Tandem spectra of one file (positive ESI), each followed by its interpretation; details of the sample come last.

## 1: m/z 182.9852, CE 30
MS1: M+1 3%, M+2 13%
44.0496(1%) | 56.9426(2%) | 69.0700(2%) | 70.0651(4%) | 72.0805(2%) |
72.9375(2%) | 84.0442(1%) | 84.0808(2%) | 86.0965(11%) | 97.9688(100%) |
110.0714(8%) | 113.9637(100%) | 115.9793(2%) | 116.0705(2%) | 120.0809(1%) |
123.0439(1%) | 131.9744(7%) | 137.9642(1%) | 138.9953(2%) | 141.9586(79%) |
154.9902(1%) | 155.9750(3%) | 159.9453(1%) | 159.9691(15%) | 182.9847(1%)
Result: Likely inorganic or metal-containing ion. Elutes at 147 s.

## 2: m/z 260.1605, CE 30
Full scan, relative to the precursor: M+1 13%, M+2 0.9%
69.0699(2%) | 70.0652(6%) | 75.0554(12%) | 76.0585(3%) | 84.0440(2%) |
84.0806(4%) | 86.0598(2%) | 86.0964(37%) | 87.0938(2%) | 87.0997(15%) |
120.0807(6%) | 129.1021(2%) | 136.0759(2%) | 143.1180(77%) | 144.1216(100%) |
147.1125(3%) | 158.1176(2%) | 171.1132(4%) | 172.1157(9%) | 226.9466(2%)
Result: Ion C11H22N3O4+, likely [M+H]+ of C11H21N3O4; structure open. Elutes at 148 s.
Peak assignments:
171.1132 = C8H15N2O2+
143.1180 = C7H15N2O+
120.0807 = C8H10N+
86.0964 = C5H12N+
84.0806 = C5H10N+
75.0554 = C2H7N2O+
70.0652 = C4H8N+
Candidates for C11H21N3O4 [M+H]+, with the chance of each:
Gly-Ile-Ala, CCC(C)C(NC(=O)CN)C(=O)NC(C)C(=O)O (0.09)
Gly-Leu-Ala, CC(C)CC(NC(=O)CN)C(=O)NC(C)C(=O)O (0.07)
not listed (0.84)

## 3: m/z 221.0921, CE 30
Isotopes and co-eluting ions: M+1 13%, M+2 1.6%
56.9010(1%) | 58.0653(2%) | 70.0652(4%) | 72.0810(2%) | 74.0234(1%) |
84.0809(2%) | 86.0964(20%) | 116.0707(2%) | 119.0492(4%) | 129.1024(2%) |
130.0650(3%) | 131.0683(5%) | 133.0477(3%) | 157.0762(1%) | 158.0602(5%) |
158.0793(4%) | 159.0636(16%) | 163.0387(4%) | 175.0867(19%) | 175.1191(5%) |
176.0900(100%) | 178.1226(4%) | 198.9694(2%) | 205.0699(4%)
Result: Ion formula probably C11H13N2O3+. Some main peaks are unassigned, so the spectrum may be mixed. Elutes at 147 s.

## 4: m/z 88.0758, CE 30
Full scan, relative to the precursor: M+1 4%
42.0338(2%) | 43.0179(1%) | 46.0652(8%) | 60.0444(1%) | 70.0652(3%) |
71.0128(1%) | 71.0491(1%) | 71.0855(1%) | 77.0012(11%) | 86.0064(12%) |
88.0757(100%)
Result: Composition C4H10NO+; not identified further. Possibly formed in the source. Elutes at 144 s.

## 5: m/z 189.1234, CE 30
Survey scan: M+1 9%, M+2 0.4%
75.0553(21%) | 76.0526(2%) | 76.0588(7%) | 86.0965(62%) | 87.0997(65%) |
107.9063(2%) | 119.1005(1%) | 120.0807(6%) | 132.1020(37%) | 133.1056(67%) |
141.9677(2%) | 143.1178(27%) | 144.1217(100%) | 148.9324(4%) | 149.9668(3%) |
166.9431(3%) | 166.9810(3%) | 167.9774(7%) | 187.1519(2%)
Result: Ion C8H17N2O3+, likely [M+H]+ of C8H16N2O3; structure open. Some main peaks are unassigned, so the spectrum may be mixed. Elutes at 145 s.

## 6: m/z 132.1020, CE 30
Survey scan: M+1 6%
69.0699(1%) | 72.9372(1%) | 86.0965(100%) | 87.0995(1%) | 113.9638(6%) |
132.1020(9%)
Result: Ion C6H14NO2+, likely [M+H]+ of C6H13NO2; structure open. Likely class: Carboxylic acids and derivatives. Elutes at 149 s.
Peak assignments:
132.1020 = C6H14NO2+ (precursor)
86.0965 = C5H12N+
Candidates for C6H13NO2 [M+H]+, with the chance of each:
Leucine, CC(C)CC(N)C(=O)O (0.17)
Norleucine, CCCCC(N)C(=O)O (0.07)
not listed (0.76)

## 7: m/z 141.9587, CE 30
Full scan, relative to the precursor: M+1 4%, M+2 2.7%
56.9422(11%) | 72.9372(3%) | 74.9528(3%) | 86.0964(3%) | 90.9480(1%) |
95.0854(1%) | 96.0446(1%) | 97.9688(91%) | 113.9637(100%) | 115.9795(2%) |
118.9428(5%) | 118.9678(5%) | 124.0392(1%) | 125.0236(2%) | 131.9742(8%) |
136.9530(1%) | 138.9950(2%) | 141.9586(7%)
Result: Likely inorganic or metal-containing ion. Elutes at 148 s.

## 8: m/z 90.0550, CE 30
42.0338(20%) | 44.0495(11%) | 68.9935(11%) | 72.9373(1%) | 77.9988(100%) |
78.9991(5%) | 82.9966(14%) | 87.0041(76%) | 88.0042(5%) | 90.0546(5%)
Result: Composition C3H8NO2+; not identified further. Some main peaks are unassigned, so the spectrum may be mixed. The spectrum may be mixed. Elutes at 148 s.

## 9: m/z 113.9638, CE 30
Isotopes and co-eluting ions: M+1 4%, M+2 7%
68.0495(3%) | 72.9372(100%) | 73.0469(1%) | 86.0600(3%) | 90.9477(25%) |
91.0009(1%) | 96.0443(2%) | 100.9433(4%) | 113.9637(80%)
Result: Reads as iron adduct ion (FeC2H4NO+). Elutes at 146 s.

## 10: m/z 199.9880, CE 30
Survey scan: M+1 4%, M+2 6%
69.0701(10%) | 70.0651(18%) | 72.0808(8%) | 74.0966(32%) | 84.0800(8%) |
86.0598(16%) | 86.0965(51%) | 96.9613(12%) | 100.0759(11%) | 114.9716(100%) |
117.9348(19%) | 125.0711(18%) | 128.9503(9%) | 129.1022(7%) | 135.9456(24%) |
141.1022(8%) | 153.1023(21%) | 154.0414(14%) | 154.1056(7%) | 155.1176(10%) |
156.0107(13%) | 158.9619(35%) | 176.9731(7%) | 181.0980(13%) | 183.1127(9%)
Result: Likely metal adduct ion. Elutes at 145 s.

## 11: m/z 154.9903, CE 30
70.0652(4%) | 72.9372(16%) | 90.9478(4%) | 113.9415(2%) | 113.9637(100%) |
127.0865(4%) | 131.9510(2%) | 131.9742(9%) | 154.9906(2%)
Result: Likely inorganic or metal-containing ion. The spectrum may be mixed. Elutes at 144 s.

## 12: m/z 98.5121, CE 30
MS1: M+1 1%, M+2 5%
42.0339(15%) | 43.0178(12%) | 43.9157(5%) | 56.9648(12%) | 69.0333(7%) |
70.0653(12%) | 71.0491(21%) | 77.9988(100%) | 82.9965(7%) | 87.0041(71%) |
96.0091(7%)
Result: Unassigned. Elutes at 147 s.

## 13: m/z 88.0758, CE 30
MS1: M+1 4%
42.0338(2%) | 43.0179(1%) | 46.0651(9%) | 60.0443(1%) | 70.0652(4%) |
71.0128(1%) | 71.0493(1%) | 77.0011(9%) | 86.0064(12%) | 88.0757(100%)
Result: Composition C4H10NO+; not identified further. Possibly formed in the source. Elutes at 148 s.

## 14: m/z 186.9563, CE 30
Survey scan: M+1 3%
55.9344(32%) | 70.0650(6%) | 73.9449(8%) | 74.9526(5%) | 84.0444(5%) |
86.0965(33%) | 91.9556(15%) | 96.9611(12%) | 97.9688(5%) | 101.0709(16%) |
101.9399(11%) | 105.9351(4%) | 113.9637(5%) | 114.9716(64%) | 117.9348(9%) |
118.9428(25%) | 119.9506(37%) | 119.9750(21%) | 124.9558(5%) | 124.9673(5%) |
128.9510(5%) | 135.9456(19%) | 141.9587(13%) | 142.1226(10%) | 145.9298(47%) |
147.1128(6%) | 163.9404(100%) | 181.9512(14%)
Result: Likely inorganic or metal-containing ion. Elutes at 147 s.

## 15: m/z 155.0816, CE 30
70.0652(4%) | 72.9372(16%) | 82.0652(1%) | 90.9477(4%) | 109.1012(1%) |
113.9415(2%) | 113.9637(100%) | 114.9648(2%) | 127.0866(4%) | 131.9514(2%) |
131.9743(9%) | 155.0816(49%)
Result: Composition C7H11N2O2+; not identified further. Possibly formed in the source. Some main peaks are unassigned, so the spectrum may be mixed. The spectrum may be mixed. Elutes at 146 s.

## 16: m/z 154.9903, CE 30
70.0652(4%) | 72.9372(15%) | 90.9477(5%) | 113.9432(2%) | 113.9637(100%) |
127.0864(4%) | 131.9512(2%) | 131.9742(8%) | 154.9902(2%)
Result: Likely inorganic or metal-containing ion. The spectrum may be mixed. Elutes at 148 s.

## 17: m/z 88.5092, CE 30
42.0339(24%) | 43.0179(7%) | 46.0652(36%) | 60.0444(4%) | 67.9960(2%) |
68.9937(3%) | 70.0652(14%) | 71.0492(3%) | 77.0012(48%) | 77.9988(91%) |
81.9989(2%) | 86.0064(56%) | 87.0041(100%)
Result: No annotation. The spectrum may be mixed. Elutes at 148 s.

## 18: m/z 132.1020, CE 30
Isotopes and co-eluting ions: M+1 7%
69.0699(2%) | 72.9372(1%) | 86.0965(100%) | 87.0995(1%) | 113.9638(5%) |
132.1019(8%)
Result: Ion C6H14NO2+, likely [M+H]+ of C6H13NO2; structure open. Likely class: Carboxylic acids and derivatives. Elutes at 144 s.
Peak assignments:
132.1019 = C6H14NO2+ (precursor)
86.0965 = C5H12N+
Candidates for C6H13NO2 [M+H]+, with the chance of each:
Leucine, CC(C)CC(N)C(=O)O (0.17)
Norleucine, CCCCC(N)C(=O)O (0.07)
not listed (0.76)

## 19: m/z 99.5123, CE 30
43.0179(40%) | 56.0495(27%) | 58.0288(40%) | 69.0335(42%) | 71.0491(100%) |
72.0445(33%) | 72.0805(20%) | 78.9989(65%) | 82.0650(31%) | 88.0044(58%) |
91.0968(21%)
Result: Not annotated. The spectrum may be mixed. Elutes at 144 s.

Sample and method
Source: Lacticaseibacillus casei
Acquired on: Thermo Orbitrap Exploris 120
Dose: 1.5 mM
Genotype: wild type
Treatment: hydrogen peroxide oxidative stress
Material: bacterial cells
Method: positive ion mode, reversed phase
Time: 2 hours
Medium: MRS
Dataset: Study on the metabolic pathways of evolutionary Lacticaseibacillus casei and wild-type Lacticaseibacillus casei under oxidative stress
